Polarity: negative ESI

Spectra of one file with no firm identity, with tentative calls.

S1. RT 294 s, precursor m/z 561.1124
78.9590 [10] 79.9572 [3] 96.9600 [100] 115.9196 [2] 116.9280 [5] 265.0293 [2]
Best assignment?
Reads as inorganic or metal-containing ion. (p = 0.65)

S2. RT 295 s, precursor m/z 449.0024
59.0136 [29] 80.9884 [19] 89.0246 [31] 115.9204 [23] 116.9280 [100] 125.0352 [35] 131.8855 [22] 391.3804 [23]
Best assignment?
Low-mass fragments fit 125.0352 C5H5N2O2-, 89.0246 C3H5O3-, 59.0136 C2H3O2-. Formula: undetermined. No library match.

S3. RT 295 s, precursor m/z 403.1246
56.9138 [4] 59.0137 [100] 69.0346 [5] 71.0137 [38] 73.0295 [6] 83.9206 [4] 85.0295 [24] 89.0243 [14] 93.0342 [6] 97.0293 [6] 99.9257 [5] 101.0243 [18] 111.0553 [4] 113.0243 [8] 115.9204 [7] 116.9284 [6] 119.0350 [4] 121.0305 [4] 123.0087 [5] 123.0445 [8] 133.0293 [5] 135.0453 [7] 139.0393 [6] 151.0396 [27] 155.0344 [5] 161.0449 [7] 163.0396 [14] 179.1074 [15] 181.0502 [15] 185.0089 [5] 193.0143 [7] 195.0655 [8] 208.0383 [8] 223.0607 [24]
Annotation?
Likely formula C17H24O11 ([M-H]-, ion C17H23O11-). (p = 0.83).
Peak assignments: 223.0607 C11H11O5- | 195.0655 C10H11O4- | 193.0143 C9H5O5- | 185.0089 C7H5O6- | 181.0502 C9H9O4- | 179.1074 C11H15O2- | 163.0396 C9H7O3- | 161.0449 C6H9O5- | 155.0344 C7H7O4- | 151.0396 C8H7O3- | 139.0393 C7H7O3- | 135.0453 C8H7O2- | 133.0293 C8H5O2- | 123.0445 C7H7O2- | 119.0350 C4H7O4- | 113.0243 C5H5O3- | 101.0243 C4H5O3- | 97.0293 C5H5O2- | 93.0342 C6H5O- | 89.0243 C3H5O3- | 85.0295 C4H5O2- | 73.0295 C3H5O2- | 71.0137 C3H3O2- | 69.0346 C4H5O- | 59.0137 C2H3O2-

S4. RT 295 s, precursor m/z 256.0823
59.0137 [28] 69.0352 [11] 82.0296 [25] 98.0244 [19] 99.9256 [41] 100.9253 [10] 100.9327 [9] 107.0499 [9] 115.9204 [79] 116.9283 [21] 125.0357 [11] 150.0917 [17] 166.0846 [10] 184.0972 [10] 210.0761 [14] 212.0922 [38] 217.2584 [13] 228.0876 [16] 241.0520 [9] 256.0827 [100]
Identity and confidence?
Tentative composition C11H14NO6-.

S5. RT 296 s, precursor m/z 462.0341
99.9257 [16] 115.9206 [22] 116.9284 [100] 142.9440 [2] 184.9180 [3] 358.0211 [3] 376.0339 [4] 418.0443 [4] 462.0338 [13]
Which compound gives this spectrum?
Reads as inorganic or metal-containing ion. (p = 0.65)

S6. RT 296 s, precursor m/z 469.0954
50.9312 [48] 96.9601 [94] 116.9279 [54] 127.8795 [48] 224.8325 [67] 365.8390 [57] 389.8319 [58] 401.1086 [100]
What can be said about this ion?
Tentative composition C18H22NaO13-. This ion alone may not settle the call. Much of the strong signal is not assigned to this ion.

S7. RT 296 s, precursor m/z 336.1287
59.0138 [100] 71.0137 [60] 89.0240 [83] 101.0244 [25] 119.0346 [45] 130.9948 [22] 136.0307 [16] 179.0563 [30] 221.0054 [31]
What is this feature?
Tentative composition C13H22NO9-. (p = 0.55).
Peak assignments: 179.0563 C6H11O6- | 119.0346 C4H7O4- | 101.0244 C4H5O3- | 89.0240 C3H5O3- | 71.0137 C3H3O2- | 59.0138 C2H3O2-

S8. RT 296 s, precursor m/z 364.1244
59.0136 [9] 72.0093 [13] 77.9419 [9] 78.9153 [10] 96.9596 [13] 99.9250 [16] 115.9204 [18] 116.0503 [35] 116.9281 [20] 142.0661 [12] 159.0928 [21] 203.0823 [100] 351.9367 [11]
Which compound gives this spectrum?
Low-mass fragments fit 159.0928 C10H11N2-, 142.0661 C10H8N-, 116.0503 C8H6N-, 72.0093 C2H2NO2-, 59.0136 C2H3O2-. Formula: undetermined. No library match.

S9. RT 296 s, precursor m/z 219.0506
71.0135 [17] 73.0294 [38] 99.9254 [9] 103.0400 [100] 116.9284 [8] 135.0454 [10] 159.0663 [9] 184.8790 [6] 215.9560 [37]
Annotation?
Likely formula C8H12O7 ([M-H]-, ion C8H11O7-). (p = 0.79).
Possible structures for C8H12O7 [M-H]- (probability): 2-(1-carboxypropan-2-yloxy)butanedioic acid, CC(CC(=O)O)OC(CC(=O)O)C(=O)O: 20% | 2-(1-carboxypropoxy)butanedioic acid, CCC(OC(CC(=O)O)C(=O)O)C(=O)O: 9% | CCC(O)C(=O)OC(CC(=O)O)C(=O)O (in silico): 3% | something else: 68%
Peak assignments: 103.0400 C4H7O3- | 73.0294 C3H5O2- | 71.0135 C3H3O2-

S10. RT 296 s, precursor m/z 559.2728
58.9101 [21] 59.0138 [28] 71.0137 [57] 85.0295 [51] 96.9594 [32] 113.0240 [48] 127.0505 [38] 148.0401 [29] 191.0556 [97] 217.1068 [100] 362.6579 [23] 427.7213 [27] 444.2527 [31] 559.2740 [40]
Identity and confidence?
Low-mass fragments fit 113.0240 C5H5O3-, 85.0295 C4H5O2-, 71.0137 C3H3O2-, 59.0138 C2H3O2-. Formula: undetermined. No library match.

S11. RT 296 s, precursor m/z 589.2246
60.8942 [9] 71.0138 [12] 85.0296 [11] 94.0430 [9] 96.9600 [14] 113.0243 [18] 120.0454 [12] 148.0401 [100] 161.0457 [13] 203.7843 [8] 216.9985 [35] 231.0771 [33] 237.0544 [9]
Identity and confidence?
Low-mass fragments fit 161.0457 C6H9O5-, 113.0243 C5H5O3-, 85.0296 C4H5O2-, 71.0138 C3H3O2-. Formula: undetermined. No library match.

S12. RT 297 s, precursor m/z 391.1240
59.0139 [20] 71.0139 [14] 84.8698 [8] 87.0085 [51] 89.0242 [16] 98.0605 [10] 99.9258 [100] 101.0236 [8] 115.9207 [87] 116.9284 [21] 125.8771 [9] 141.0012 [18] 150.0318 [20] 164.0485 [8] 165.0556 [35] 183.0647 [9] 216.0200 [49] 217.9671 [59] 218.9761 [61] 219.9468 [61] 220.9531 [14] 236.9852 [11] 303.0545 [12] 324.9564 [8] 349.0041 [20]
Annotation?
Tentative composition C16H23O11-. Much of the strong signal is not assigned to this ion.

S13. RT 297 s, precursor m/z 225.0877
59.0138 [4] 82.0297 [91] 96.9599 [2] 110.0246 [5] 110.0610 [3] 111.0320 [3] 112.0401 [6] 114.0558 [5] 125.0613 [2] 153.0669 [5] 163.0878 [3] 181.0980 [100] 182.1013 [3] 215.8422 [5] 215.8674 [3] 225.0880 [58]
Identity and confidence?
Likely PyroGlu-Pro, O=C1CCC(C(=O)N2CCCC2C(=O)O)N1 or a close isomer (C10H14N2O4, [M-H]-). (p = 0.84).
Possible structures for C10H14N2O4 [M-H]- (probability): PyroGlu-Pro, O=C1CCC(C(=O)N2CCCC2C(=O)O)N1: 84% | CC1NC(C(=O)N2CCCC2C(=O)O)=CO1: 5% | something else: 11%
Peak assignments: 225.0880 precursor | 181.0980 C9H13N2O2- (loss of CO2) | 153.0669 C7H9N2O2- (loss of C3H4O2) | 114.0558 C5H8NO2- | 112.0401 C5H6NO2- | 110.0246 C5H4NO2- | 82.0297 C4H4NO-

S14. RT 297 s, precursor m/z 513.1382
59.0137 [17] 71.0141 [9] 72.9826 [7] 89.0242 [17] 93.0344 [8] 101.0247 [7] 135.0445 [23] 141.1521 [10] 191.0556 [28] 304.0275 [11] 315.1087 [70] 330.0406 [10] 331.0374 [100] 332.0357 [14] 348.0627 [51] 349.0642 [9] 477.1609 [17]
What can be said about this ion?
Tentative composition C20H30ClO13-. This ion alone may not settle the call. (p = 0.61).
Peak assignments: 477.1609 C20H29O13- (loss of HCl) | 315.1087 C14H19O8- | 191.0556 C7H11O6- | 135.0445 C8H7O2- | 101.0247 C4H5O3- | 93.0344 C6H5O- | 89.0242 C3H5O3- | 71.0141 C3H3O2- | 59.0137 C2H3O2-

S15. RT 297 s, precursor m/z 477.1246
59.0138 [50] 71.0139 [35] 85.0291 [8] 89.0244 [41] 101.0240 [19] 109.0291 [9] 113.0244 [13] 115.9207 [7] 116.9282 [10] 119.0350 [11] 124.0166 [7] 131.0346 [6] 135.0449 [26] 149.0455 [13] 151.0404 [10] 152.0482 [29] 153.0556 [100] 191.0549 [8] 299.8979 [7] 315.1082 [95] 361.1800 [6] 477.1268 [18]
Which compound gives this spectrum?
Tentative composition C19H25O14-. (p = 0.70).
Peak assignments: 477.1268 precursor | 315.1082 C14H19O8- | 191.0549 C7H11O6- | 153.0556 C8H9O3- | 152.0482 C8H8O3-• | 151.0404 C8H7O3- | 149.0455 C5H9O5- | 135.0449 C8H7O2- | 131.0346 C5H7O4- | 119.0350 C4H7O4- | 113.0244 C5H5O3- | 109.0291 C6H5O2- | 101.0240 C4H5O3- | 89.0244 C3H5O3- | 85.0291 C4H5O2- | 71.0139 C3H3O2- | 59.0138 C2H3O2-
